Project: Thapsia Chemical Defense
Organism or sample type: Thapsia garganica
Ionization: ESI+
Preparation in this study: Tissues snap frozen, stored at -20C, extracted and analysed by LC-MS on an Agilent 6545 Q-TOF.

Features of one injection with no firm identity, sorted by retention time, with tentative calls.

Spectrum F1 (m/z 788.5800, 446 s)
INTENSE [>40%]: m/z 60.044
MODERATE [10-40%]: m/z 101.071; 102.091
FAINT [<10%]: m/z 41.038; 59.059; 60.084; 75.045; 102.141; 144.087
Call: Low-mass fragments fit 102.091 C5H12NO+, 101.071 C4H9N2O+, 41.038 C3H5+.

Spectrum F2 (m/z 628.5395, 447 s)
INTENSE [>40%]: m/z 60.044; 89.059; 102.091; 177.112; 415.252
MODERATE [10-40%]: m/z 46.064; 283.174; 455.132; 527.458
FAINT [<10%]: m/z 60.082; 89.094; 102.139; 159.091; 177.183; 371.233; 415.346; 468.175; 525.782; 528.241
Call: Low-mass fragments fit 159.091 C10H11N2+, 102.091 C5H12NO+.

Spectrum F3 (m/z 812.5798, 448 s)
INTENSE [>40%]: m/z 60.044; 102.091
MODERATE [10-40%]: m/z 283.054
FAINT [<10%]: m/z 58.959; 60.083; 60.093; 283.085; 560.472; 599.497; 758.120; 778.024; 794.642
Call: Low-mass fragments fit 102.091 C5H12NO+, 60.044 C2H6NO+.

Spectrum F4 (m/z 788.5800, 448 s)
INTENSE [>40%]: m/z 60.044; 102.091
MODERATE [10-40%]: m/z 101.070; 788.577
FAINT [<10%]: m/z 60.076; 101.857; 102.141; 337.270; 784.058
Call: Low-mass fragments fit 102.091 C5H12NO+, 101.070 C4H9N2O+, 60.044 C2H6NO+.

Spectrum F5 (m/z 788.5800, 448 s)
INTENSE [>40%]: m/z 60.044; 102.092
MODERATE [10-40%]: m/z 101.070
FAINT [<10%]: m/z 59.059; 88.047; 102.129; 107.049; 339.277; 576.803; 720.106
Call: Low-mass fragments fit 102.092 C5H12NO+, 60.044 C2H6NO+.

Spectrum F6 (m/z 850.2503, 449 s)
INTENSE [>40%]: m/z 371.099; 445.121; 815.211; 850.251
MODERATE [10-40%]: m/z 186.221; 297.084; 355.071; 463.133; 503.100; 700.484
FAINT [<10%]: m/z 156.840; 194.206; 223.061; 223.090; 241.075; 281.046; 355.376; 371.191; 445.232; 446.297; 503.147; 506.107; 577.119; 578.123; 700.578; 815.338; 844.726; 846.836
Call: Likely siloxane background ion.

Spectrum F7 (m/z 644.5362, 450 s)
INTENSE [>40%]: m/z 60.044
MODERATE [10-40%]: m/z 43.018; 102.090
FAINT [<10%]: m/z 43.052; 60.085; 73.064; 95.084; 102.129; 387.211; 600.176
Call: Low-mass fragments fit 60.044 C2H6NO+, 43.018 C2H3O+.

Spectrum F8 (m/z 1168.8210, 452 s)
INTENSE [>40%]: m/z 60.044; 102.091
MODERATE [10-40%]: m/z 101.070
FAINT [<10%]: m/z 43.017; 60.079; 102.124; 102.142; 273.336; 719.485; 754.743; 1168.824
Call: Low-mass fragments fit 102.091 C5H12NO+, 60.044 C2H6NO+.

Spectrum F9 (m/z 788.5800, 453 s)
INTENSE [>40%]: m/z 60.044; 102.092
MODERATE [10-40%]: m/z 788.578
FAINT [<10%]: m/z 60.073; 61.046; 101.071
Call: Low-mass fragments fit 102.092 C5H12NO+, 60.044 C2H6NO+.

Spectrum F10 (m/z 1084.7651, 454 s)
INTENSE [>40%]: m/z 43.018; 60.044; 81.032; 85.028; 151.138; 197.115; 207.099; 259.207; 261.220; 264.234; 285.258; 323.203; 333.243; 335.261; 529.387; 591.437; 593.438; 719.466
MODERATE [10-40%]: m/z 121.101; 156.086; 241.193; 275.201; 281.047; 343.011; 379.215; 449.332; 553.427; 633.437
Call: Low-mass fragments fit 121.101 C9H13+, 60.044 C2H6NO+, 43.018 C2H3O+.

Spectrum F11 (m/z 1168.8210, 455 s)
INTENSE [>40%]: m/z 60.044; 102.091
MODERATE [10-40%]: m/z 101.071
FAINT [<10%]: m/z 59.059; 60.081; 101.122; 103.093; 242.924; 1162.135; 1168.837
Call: Low-mass fragments fit 102.091 C5H12NO+, 101.071 C4H9N2O+, 60.044 C2H6NO+.

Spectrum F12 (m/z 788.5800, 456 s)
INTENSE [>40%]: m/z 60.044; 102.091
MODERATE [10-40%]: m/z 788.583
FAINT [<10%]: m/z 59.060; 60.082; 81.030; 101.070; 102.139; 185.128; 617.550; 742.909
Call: Low-mass fragments fit 102.091 C5H12NO+, 101.070 C4H9N2O+, 60.044 C2H6NO+.

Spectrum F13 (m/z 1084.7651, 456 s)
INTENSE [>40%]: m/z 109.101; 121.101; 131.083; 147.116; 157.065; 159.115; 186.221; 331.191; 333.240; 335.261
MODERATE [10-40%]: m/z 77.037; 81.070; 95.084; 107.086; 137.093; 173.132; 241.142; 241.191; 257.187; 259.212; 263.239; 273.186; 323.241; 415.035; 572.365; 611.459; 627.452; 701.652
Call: Low-mass fragments fit 173.132 C13H17+, 147.116 C11H15+, 121.101 C9H13+, 109.101 C8H13+, 81.070 C6H9+.

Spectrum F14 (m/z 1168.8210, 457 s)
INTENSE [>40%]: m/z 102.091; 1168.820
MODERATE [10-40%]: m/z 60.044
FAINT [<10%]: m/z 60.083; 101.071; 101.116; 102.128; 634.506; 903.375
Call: Low-mass fragments fit 102.091 C5H12NO+, 101.071 C4H9N2O+, 60.044 C2H6NO+.

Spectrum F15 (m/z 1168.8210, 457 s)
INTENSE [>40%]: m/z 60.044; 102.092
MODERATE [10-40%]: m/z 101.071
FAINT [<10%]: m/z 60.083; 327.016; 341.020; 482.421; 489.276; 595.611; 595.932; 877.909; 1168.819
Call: Low-mass fragments fit 101.071 C4H9N2O+, 60.044 C2H6NO+.
